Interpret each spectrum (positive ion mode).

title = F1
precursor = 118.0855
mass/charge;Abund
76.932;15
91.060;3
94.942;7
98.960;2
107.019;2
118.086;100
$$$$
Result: Best ion formula, uncertain: C5H12NO2+. A better scan would help confirm this. tR 393 s.

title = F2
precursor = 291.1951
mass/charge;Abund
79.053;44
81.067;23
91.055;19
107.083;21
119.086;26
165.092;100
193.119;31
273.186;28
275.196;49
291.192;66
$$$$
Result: Low-mass fragments fit 119.086 C9H11+. tR 309 s.

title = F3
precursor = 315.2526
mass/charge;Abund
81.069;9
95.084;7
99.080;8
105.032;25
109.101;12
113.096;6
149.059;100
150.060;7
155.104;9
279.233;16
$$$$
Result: Fragments: 279.233 C18H31O2+, 109.101 C8H13+, 105.032 C7H5O+. Best ion formula, uncertain: C18H35O4+. tR 271 s.

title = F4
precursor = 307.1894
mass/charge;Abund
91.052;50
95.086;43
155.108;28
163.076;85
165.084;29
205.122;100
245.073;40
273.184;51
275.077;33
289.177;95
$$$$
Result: Losses from the precursor: H2O to 289.177. Best ion formula, uncertain: C18H27O4+. This spectrum alone may not be enough to confirm it. tR 241 s.

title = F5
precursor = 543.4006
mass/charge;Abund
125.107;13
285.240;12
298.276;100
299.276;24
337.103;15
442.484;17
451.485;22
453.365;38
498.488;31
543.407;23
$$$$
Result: Low-mass fragments fit 125.107 C7H13N2+. tR 269 s.

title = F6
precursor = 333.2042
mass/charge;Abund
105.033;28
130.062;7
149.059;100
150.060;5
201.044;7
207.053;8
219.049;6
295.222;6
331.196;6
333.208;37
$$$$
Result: Best ion formula, uncertain: C18H30NaO4+. Confidence 0.59. tR 250 s.

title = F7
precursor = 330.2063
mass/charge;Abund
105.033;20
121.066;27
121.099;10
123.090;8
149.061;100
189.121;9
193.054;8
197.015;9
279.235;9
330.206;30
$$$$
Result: Composition C20H28NO3+; not identified further. tR 270 s.

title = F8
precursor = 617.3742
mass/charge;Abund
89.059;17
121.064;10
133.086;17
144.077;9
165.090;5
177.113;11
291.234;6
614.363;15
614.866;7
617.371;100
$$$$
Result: Low-mass fragments fit 133.086 C6H13O3+, 89.059 C4H9O2+. Possible markers: 133.086 (polyethylene glycol unit), 89.059 (polyethylene glycol unit). tR 343 s.

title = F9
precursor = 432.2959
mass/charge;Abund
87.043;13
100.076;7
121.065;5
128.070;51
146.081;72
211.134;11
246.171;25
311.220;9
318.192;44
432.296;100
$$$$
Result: Main product ions: 318.192 C15H28NO6+, 311.220 C18H31O4+, 246.171 C12H24NO4+, 146.081 C6H12NO3+, 128.070 C6H10NO2+, 87.043 C4H7O2+. Best ion formula, uncertain: C22H42NO7+. Confidence 0.76. tR 191 s.

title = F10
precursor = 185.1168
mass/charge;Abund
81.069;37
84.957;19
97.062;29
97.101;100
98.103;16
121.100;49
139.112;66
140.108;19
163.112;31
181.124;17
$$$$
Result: Losses from the precursor: CH2O2 + H2O to 121.100. Composition C10H17O3+; not identified further. tR 190 s.

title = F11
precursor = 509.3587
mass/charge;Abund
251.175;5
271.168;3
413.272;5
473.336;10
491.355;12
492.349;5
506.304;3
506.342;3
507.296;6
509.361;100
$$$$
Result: Losses from the precursor: 2 H2O to 473.336. tR 209 s.

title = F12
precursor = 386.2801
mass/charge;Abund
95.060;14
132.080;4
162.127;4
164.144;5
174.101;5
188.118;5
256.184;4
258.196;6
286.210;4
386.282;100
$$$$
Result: Low-mass fragments fit 162.127 C11H16N+, 132.080 C9H10N+, 95.060 C5H7N2+. tR 230 s.

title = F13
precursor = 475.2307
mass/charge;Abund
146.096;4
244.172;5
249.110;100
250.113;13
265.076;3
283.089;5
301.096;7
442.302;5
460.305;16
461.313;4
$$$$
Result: Best ion formula, uncertain: C24H36NaO8+. Confidence 0.83. tR 197 s.

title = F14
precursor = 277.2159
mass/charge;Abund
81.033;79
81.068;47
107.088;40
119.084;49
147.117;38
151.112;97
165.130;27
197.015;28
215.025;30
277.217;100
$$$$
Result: Best ion formula, uncertain: C18H29O2+. Another ion of the same compound would help confirm this. Some main peaks are unassigned, so the spectrum may be mixed. tR 330 s.

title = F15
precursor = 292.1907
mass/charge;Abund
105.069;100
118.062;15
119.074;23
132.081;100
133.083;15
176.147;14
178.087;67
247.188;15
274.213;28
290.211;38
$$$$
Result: Main product ions: 132.081 C9H10N+, 105.069 C8H9+. Ion C17H26NO3+, likely [M+H]+ of C17H25NO3; structure open. tR 194 s.

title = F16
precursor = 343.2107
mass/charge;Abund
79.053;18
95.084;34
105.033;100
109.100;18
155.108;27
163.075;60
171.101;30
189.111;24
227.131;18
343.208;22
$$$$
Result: Best ion formula, uncertain: C18H31O6+. This spectrum alone may not be enough to confirm it. Confidence 0.57. tR 271 s.

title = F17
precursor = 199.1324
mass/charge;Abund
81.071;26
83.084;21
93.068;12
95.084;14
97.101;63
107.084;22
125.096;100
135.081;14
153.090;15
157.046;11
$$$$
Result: Losses from the precursor: C2H6O to 153.090. Composition C11H19O3+; not identified further. A better scan would help confirm this. Confidence 0.98. tR 221 s.

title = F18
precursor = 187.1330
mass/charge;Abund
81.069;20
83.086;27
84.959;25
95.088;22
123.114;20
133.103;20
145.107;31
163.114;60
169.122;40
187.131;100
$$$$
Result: Losses from the precursor: H2O to 169.122. Fragment formulas: 169.122 C10H17O2+, 83.086 C6H11+, 81.069 C6H9+. Composition C10H19O3+; not identified further. Some main peaks are unassigned, so the spectrum may be mixed. tR 194 s.

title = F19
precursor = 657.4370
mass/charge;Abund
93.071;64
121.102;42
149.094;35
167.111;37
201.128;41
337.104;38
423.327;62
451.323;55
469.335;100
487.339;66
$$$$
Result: Unassigned. tR 401 s.

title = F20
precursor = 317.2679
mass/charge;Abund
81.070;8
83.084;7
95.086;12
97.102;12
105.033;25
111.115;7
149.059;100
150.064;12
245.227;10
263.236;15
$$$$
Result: Losses from the precursor: 3 H2O to 263.236. Peaks explained: 263.236 C18H31O+, 95.086 C7H11+. Composition C18H37O4+; not identified further. tR 278 s.

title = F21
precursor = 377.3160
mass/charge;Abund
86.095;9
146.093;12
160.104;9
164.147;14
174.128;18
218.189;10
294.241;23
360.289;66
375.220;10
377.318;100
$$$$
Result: Losses from the precursor: NH3 to 360.289. Fragment formulas: 360.289 C23H38NO2+, 294.241 C18H32NO2+, 174.128 C12H16N+. Best ion formula, uncertain: C23H41N2O2+. Confidence 0.55. tR 253 s.

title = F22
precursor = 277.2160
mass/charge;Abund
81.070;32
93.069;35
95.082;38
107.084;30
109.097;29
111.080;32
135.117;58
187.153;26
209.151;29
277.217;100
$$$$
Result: Low-mass fragments fit 135.117 C10H15+, 93.069 C7H9+, 81.070 C6H9+. tR 274 s.

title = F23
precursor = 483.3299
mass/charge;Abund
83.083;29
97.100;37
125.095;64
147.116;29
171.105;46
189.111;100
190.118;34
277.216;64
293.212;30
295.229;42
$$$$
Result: Best ion formula, uncertain: C27H47O7+. This spectrum alone may not be enough to confirm it. tR 264 s.

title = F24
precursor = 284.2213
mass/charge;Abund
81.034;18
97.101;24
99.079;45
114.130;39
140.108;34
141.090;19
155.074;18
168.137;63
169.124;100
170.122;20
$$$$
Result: Low-mass fragments fit 97.101 C7H13+. tR 265 s.

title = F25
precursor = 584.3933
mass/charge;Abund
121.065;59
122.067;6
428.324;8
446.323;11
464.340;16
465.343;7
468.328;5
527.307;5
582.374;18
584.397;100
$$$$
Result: Low-mass fragments fit 121.065 C8H9O+. tR 260 s.

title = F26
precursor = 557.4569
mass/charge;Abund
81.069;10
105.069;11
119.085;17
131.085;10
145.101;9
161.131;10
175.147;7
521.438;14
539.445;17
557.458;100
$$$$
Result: Losses from the precursor: H2O to 539.445. Assigned ions: 539.445 C36H59O3+, 119.085 C9H11+, 105.069 C8H9+. Best ion formula, uncertain: C36H61O4+. Confidence 0.84. tR 315 s.

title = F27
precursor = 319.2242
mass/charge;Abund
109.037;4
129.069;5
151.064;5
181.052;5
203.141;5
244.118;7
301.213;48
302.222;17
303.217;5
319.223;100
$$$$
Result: Losses from the precursor: H2O to 301.213. Peaks explained: 301.213 C18H30NaO2+, 203.141 C12H20NaO+, 129.069 C10H9+. Best ion formula, uncertain: C18H32NaO3+. Confidence 0.68. tR 315 s.

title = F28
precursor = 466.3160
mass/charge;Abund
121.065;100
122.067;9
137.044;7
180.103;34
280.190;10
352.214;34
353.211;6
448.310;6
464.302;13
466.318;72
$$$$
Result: Fragments: 353.211 C23H29O3+, 280.190 C16H26NO3+, 137.044 C4H9O5+, 121.065 C8H9O+. Best ion formula, uncertain: C26H44NO6+. Confidence 0.51. tR 203 s.

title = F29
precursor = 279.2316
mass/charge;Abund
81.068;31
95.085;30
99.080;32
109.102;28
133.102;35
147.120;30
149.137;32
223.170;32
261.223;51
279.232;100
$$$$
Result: Composition C18H31O2+; not identified further. A better scan would help confirm this. tR 270 s.

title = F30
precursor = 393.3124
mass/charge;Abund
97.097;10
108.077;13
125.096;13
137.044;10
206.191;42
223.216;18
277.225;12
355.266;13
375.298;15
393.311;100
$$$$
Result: Candidate ion formulas, none certain: C23H41N2O3+, score 0.55. The first would be C23H40N2O3 as [M+H]+. Under C23H41N2O3+: assigned ions: 375.298 C23H39N2O2+, 277.225 C17H29N2O+, 223.216 C14H27N2+, 206.191 C14H24N+, 125.096 C8H13O+. tR 240 s.

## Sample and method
Sample origin: Homo sapiens
Instrument: maXis
Sample metadata: extract: 90% EtOH; material: stool; clinical group: born by C-section; treatment: antibiotic use within <6 months
Study: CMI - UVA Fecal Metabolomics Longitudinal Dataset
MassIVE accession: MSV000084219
